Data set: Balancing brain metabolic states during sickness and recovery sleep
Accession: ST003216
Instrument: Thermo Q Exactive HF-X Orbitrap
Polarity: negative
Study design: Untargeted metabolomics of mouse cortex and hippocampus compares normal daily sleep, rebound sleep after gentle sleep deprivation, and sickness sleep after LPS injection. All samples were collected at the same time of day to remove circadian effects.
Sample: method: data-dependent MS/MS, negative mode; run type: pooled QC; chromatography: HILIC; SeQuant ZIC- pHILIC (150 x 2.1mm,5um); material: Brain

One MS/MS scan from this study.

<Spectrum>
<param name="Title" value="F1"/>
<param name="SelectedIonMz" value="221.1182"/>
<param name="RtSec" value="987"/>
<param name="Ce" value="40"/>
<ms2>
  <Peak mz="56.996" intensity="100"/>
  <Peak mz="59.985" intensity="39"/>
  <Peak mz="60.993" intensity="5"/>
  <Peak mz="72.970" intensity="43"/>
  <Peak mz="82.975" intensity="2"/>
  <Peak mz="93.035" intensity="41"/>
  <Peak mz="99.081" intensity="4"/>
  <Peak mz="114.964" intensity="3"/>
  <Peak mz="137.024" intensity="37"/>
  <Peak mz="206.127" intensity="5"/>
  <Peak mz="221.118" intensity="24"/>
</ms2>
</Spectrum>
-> C13H17O3-; most likely C13H18O3 as [M-H]-. No structure assigned. The spectrum may be mixed.
